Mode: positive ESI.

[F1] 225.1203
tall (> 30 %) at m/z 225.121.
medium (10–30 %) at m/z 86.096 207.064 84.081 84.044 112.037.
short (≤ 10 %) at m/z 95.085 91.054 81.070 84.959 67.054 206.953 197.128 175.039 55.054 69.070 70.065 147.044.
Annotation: Ion C9H18N2NaO3+, likely [M+Na]+ of C9H18N2O3; structure open. A better scan would help confirm this. (p = 0.80). It comes off at 0.5 min.
Peak formulas, by exact mass: m/z 225.121 C9H18N2NaO3+ (precursor); m/z 112.037 C3H7NNaO2+ (loss of C6H11NO); m/z 95.085 C7H11+ (loss of C2H7N2NaO3); m/z 91.054 C7H7+ (loss of C2H11N2NaO3); m/z 86.096 C5H12N+ (loss of C4H6NNaO3); m/z 84.081 C5H10N+ (loss of C4H8NNaO3); m/z 84.044 C4H6NO+ (loss of C5H12NNaO2); m/z 81.070 C6H9+ (loss of C3H9N2NaO3); m/z 70.065 C4H8N+ (loss of C5H10NNaO3); m/z 69.070 C5H9+ (loss of C4H9N2NaO3); m/z 67.054 C5H7+ (loss of C4H11N2NaO3); m/z 55.054 C4H7+ (loss of C5H11N2NaO3)

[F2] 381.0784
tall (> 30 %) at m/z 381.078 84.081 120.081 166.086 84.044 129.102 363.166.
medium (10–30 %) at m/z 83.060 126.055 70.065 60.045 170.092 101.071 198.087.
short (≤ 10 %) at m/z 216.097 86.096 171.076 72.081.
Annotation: Low-mass fragments fit 171.076 C7H11N2O3+, 170.092 C7H12N3O2+, 129.102 C6H13N2O+, 126.055 C6H8NO2+, 120.081 C8H10N+, 101.071 C4H9N2O+, 86.096 C5H12N+, 84.081 C5H10N+, 84.044 C4H6NO+, 83.060 C4H7N2+, 72.081 C4H10N+, 70.065 C4H8N+, 60.045 C2H6NO+. Commonly read as 120.081 (phenylalanine immonium), 84.081 (lysine or pipecolate immonium), 84.044 (glutamate or glutamine fragment), though other structures fit. It comes off at 0.4 min.

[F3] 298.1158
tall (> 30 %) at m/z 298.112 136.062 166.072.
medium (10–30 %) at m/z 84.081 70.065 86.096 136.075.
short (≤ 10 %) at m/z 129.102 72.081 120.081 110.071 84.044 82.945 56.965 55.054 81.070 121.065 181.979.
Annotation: Low-mass fragments fit 166.072 C6H8N5O+, 136.075 C8H10NO+, 136.062 C5H6N5+, 129.102 C6H13N2O+, 120.081 C8H10N+, 110.071 C5H8N3+, 86.096 C5H12N+, 84.081 C5H10N+, 84.044 C4H6NO+, 72.081 C4H10N+, 70.065 C4H8N+, 55.054 C4H7+. Commonly read as 136.075 (tyrosine immonium), 136.062 (protonated adenine), 86.096 (leucine or isoleucine immonium), though other structures fit. It comes off at 0.4 min.

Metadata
Species: Mus musculus
Mass spectrometer: Q Exactive
Study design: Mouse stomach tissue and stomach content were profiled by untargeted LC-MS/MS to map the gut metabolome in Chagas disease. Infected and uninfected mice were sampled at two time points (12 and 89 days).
Material: stomach tissue
Method: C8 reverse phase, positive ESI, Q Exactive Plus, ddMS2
Dataset: Mice GIMap Stomach Positive
